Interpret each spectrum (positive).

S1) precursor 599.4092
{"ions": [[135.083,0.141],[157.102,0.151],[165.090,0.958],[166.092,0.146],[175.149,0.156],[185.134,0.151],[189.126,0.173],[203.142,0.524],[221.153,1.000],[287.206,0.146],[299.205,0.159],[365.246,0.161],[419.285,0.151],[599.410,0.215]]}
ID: Best ion formula, uncertain: C40H55O4+. Elutes at 526 s.
Fragment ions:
157.102: C12H13+
165.090: C10H13O2+
189.126: C13H17O+
203.142: C14H19O+
221.153: C14H21O2+
365.246: C25H33O2+
599.410: C40H55O4+ precursor

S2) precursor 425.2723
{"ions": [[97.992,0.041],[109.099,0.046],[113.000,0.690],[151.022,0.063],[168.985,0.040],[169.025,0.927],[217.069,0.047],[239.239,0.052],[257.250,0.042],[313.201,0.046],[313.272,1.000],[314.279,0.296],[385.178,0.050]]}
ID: [M+H]+ of C20H41O7P; a weak lead is CCCCCCCCCCCCCCCC(=O)OCC(O)COP(=O)(O)OC or something close to it. Likely class: Glycerophospholipids. Elutes at 490 s.
Fragment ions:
113.000: CH6O4P+
169.025: C4H10O5P+
313.272: C19H37O3+
Candidates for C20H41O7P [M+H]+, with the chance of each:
CCCCCCCCCCCCCCCC(=O)OCC(O)COP(=O)(O)OC, p=36%
CCCCCCCCCCCCCCCC(=O)OC(CO)COP(=O)(O)OC (in silico), p=5%
something else, p=59%

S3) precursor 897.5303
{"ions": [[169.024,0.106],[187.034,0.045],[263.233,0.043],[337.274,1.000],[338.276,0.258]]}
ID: [2M+H]+ of C22H41O7P; a weak lead is CCCCCC=CCC=CCCCCCCCC(=O)OCC(O)COP(=O)(O)OC or something close to it. This ion alone may not settle the call. Elutes at 441 s.
Fragment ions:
337.274: C21H37O3+

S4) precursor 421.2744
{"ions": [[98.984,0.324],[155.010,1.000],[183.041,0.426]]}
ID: Best ion formula, uncertain: C21H42O6P+. This scan alone may not settle the call. Elutes at 523 s.
Fragment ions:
98.984: H4O4P+
155.010: C3H8O5P+
183.041: C5H12O5P+
Candidates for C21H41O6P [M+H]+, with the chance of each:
CPA(18:0/0:0), CCCCCCCCCCCCCCCCCC(=O)OCC1COP(=O)(O)O1, p=22%
CCCCCCCC=CCCCCCCCCC1OCC(COP(=O)(O)O)O1, p=6%
CCCCCCCCC=CCCCCCCCC1OCC(COP(=O)(O)O)O1, p=5%
CCCCCCCCCCCCCCCC(=O)OC=CCOP(=O)(O)OCC, p=3%
something else, p=64%

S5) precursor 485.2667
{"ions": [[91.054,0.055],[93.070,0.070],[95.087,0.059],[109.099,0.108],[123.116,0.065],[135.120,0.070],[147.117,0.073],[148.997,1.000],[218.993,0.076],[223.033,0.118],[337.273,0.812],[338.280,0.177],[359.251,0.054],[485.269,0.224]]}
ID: [M+Na]+ of C23H43O7P; a weak lead is CCCCCC=CCC=CCCCCCCCC(=O)OCC(O)COP(=O)(O)OCC or something close to it. Likely class: Glycerophospholipids. Elutes at 468 s.
Fragment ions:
91.054: C7H7+
93.070: C7H9+
123.116: C9H15+
147.117: C11H15+
148.997: C2H7NaO4P+
223.033: C5H13NaO6P+
337.273: C21H37O3+
Candidates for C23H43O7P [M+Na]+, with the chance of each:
CCCCCC=CCC=CCCCCCCCC(=O)OCC(O)COP(=O)(O)OCC, p=18%
CCCCCC=CCC=CCCCCCCCC(=O)OCC(O)COP(=O)(OC)OC (in silico), p=7%
something else, p=75%

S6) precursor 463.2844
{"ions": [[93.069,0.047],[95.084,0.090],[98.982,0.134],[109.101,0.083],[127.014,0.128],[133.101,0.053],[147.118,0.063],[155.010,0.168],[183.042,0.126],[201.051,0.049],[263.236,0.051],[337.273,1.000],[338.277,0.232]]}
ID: [M+H]+ of C23H43O7P; a weak lead is CCCCCC=CCC=CCCCCCCCC(=O)OCC(O)COP(=O)(O)OCC or something close to it. Likely class: Glycerophospholipids. Elutes at 468 s.
Fragment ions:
93.069: C7H9+
109.101: C8H13+
127.014: C2H8O4P+
133.101: C10H13+
155.010: C3H8O5P+
183.042: C5H12O5P+
201.051: C5H14O6P+
263.236: C18H31O+
337.273: C21H37O3+
Candidates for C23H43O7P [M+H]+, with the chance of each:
CCCCCC=CCC=CCCCCCCCC(=O)OCC(O)COP(=O)(O)OCC, p=24%
CCCCCC=CCC=CCCCCCCCC(=O)OC(CO)COP(=O)(O)OCC (in silico), p=5%
something else, p=71%

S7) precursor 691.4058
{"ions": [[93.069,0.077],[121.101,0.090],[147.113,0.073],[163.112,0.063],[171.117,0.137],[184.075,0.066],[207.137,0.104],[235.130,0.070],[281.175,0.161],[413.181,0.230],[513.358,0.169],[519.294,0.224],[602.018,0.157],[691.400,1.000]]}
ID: Fragments with one fitting formula: 171.117 C13H15+, 121.101 C9H13+, 93.069 C7H9+. Elutes at 556 s.

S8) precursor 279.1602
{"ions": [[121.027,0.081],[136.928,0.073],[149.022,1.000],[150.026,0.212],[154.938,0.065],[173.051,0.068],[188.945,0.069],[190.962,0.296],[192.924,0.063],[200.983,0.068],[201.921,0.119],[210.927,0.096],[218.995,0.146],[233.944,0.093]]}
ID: Ion C16H23O4+, likely [M+H]+ of C16H22O4; structure open. Likely class: Benzene and substituted derivatives. Elutes at 482 s.
Fragment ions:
121.027: C7H5O2+
149.022: C8H5O3+
Candidates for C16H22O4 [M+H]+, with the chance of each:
Dibutyl phthalate, CCCCOC(=O)c1ccccc1C(=O)OCCCC, p=39%
Diisobutyl phthalate, CC(C)COC(=O)c1ccccc1C(=O)OCC(C)C, p=6%
something else, p=55%

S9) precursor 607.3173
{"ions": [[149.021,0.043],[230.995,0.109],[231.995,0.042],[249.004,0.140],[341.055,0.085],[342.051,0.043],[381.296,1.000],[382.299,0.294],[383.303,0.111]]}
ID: Probably SQMG 18:0, C27H52O11S, as [M+Na]+. Elutes at 494 s.
Fragment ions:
230.995: C8H7O6S+
249.004: C6H10NaO7S+
381.296: C21H42NaO4+

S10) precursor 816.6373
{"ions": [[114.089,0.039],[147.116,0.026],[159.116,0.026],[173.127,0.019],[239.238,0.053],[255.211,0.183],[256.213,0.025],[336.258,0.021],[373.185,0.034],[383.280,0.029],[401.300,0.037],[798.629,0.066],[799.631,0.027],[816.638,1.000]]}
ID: Fragments with one fitting formula: 159.116 C12H15+, 147.116 C11H15+. Elutes at 475 s.

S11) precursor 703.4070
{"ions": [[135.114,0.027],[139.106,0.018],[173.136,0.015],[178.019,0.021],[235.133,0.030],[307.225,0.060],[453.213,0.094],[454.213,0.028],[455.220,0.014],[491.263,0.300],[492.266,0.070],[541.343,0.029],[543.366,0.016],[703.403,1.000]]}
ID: Best ion formula, uncertain: C37H60NaO11+. Elutes at 551 s.
Fragment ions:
235.133: C14H19O3+
453.213: C23H33O9+
703.403: C37H60NaO11+ precursor

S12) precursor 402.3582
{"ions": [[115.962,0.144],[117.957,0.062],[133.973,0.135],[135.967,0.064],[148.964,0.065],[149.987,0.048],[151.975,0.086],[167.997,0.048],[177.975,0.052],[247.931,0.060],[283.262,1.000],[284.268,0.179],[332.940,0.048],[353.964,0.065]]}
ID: Best ion formula, uncertain: C23H48NO4+. This scan alone may not settle the call. Elutes at 483 s.
Fragment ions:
283.262: C18H35O2+

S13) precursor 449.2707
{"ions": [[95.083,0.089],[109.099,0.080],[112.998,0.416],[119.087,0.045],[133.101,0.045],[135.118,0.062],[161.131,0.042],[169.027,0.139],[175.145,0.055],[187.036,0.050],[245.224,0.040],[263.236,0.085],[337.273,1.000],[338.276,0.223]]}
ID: [M+H]+ of C22H41O7P; a weak lead is CCCCCC=CCC=CCCCCCCCC(=O)OCC(O)COP(=O)(O)OC or something close to it. This scan alone may not settle the call. Elutes at 439 s.
Fragment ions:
133.101: C10H13+
187.036: C4H12O6P+
263.236: C18H31O+
337.273: C21H37O3+
Candidates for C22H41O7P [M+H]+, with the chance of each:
CCCCCC=CCC=CCCCCCCCC(=O)OCC(O)COP(=O)(O)OC, p=65%
something else, p=35%

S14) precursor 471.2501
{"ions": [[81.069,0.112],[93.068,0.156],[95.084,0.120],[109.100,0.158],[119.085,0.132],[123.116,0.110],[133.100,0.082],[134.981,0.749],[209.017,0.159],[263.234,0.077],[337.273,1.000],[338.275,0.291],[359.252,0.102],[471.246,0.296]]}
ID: [M+Na]+ of C22H41O7P; a weak lead is CCCCCC=CCC=CCCCCCCCC(=O)OCC(O)COP(=O)(O)OC or something close to it. Likely class: Glycerophospholipids. Elutes at 439 s.
Fragment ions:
109.100: C8H13+
119.085: C9H11+
123.116: C9H15+
133.100: C10H13+
134.981: CH5NaO4P+
209.017: C4H11NaO6P+
263.234: C16H32NaO+
337.273: C21H37O3+
359.252: C21H36NaO3+
471.246: C22H41NaO7P+ precursor
Candidates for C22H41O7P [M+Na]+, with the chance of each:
CCCCCC=CCC=CCCCCCCCC(=O)OCC(O)COP(=O)(O)OC, p=33%
CCCCCC=CCC=CCCCCCCCC(=O)OC(CO)COP(=O)(O)OC (in silico), p=6%
something else, p=61%

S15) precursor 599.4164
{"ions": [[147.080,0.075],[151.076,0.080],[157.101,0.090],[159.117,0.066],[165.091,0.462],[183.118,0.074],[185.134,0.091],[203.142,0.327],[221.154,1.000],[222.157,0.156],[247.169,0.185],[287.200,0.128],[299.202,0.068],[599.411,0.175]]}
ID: Best ion formula, uncertain: C40H55O4+. Elutes at 490 s.
Fragment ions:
147.080: C10H11O+
151.076: C9H11O2+
157.101: C12H13+
159.117: C12H15+
165.091: C10H13O2+
203.142: C14H19O+
221.154: C14H21O2+
247.169: C16H23O2+
287.200: C19H27O2+
599.411: C40H55O4+ precursor

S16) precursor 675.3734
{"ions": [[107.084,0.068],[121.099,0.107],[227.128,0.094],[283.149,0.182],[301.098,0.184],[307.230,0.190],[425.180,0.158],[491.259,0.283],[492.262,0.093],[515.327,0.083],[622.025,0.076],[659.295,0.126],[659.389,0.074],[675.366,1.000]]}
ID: Unknown. Elutes at 485 s.

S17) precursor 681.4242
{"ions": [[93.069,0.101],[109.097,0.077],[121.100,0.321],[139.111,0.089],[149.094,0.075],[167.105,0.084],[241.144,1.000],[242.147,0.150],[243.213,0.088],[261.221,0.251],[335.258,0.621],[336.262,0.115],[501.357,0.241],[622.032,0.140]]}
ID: Precursor loses C6H12O6 to 501.357. Fragments with one fitting formula: 93.069 C7H9+. Elutes at 565 s.

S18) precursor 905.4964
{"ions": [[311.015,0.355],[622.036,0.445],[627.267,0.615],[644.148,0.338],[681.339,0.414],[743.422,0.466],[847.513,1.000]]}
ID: Best ion formula, uncertain: C46H74NaO16+. This scan alone may not settle the call. Elutes at 538 s.

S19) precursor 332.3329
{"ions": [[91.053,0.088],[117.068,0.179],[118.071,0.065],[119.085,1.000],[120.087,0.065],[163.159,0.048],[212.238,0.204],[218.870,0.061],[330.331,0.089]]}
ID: [M]+ of C23H42N; probably dodecyl-[(4-ethylphenyl)methyl]-dimethylazanium, CCCCCCCCCCCC[N+](C)(C)Cc1ccc(CC)cc1 or a near isomer. Likely class: Benzene and substituted derivatives. Elutes at 481 s.
Fragment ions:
91.053: C7H7+
119.085: C9H11+
212.238: C14H30N+
Candidates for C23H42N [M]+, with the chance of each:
dodecyl-[(4-ethylphenyl)methyl]-dimethylazanium, CCCCCCCCCCCC[N+](C)(C)Cc1ccc(CC)cc1, p=70%
something else, p=30%

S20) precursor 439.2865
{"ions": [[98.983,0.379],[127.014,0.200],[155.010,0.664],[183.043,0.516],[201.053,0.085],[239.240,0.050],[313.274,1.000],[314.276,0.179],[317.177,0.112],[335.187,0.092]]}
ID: [M+H]+ of C21H43O7P; a weak lead is CCCCCCCCCCCCCCCC(=O)OCC(O)COP(=O)(O)OCC or something close to it. Likely class: Glycerophospholipids. Elutes at 524 s.
Fragment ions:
127.014: C2H8O4P+
155.010: C3H8O5P+
313.274: C19H37O3+
Candidates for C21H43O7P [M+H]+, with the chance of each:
CCCCCCCCCCCCCCCC(=O)OCC(O)COP(=O)(O)OCC, p=40%
CCCCCCCCCCCCCCCC(=O)OCC(O)COP(=O)(OC)OC, p=7%
something else, p=53%

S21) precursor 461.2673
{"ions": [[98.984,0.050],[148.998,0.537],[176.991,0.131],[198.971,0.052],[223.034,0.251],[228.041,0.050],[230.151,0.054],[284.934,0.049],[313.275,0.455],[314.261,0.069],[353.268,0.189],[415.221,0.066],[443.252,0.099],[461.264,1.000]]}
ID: [M+Na]+ of C21H43O7P; a weak lead is CCCCCCCCCCCCCCCC(=O)OCC(O)COP(=O)(O)OCC or something close to it. Elutes at 523 s.
Fragment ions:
148.998: C2H7NaO4P+
176.991: C3H7NaO5P+
223.034: C5H13NaO6P+
353.268: C21H37O4+
415.221: C19H37NaO6P+ loss of C2H6O
443.252: C21H41NaO6P+ loss of H2O
461.264: C21H43NaO7P+ precursor
Candidates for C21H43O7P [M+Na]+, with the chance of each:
CCCCCCCCCCCCCCCC(=O)OCC(O)COP(=O)(O)OCC, p=32%
CCCCCCCCCCCCCCCC(=O)OCC(O)COP(=O)(OC)OC, p=24%
something else, p=44%

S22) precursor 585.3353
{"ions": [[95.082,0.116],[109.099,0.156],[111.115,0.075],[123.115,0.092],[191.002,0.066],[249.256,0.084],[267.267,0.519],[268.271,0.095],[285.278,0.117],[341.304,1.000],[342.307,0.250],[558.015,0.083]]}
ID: Probably SQMG 18:0, C27H52O11S, as [M+H]+. Elutes at 493 s.
Fragment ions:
191.002: C2H7O10+
249.256: C18H33+
267.267: C18H35O+
285.278: C18H37O2+
341.304: C21H41O3+

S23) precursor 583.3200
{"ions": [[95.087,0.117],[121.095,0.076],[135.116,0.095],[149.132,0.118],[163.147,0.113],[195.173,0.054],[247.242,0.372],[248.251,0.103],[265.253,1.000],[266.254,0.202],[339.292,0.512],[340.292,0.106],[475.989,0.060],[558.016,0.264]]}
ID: Fragments with one fitting formula: 163.147 C12H19+, 149.132 C11H17+, 135.116 C10H15+. Elutes at 427 s.

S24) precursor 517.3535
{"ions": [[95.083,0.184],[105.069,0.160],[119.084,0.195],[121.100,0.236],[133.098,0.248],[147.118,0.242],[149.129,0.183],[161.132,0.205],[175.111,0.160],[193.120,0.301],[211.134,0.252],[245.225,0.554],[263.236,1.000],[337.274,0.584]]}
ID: Fragments with one fitting formula: 161.132 C12H17+, 105.069 C8H9+. Elutes at 436 s.

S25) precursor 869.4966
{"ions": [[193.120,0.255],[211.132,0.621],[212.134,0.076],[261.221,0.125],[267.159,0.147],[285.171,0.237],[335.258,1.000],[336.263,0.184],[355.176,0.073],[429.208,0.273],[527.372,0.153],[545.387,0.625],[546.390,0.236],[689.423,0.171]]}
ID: Precursor loses C6H12O6 to 689.423, C12H20O10 to 545.387. Elutes at 429 s.

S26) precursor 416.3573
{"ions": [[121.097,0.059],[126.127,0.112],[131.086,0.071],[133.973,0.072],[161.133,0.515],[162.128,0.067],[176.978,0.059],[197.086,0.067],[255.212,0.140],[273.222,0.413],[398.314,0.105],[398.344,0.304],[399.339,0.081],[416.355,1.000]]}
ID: Precursor loses H2O to 398.344. Fragments with one fitting formula: 162.128 C11H16N+, 161.133 C12H17+, 131.086 C10H11+, 126.127 C8H16N+, 121.097 C4H13N2O2+. Elutes at 475 s.

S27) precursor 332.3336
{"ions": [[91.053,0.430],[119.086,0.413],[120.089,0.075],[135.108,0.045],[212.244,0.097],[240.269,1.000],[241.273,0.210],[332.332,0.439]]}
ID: Ion formula C23H42N+; adduct and structure open. This scan alone may not settle the call. Elutes at 519 s.
Fragment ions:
91.053: C7H7+
240.269: C16H34N+ loss of C7H8
332.332: C23H42N+ precursor

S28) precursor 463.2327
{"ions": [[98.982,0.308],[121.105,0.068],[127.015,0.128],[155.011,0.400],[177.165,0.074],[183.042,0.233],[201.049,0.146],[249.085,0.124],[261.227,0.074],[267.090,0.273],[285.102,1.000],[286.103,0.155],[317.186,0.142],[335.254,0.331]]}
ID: No confident match or formula. Elutes at 429 s.

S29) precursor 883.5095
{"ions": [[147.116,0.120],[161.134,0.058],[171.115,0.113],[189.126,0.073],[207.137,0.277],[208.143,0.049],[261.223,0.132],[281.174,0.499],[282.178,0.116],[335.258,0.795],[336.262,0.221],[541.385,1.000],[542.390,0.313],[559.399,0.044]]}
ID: Ion C46H75O16+, likely [M+H]+ of C46H74O16; structure open. Elutes at 540 s.
Fragment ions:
147.116: C11H15+
189.126: C13H17O+
207.137: C13H19O2+
281.174: C16H25O4+
335.258: C21H35O3+
541.385: C34H53O5+
559.399: C34H55O6+

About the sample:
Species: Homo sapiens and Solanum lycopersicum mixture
Instrument: maXis
Serum percent: 0
Material: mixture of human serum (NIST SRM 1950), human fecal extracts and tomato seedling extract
Extract: 70/30 methanol/water, SPE Oasis HLB
Project: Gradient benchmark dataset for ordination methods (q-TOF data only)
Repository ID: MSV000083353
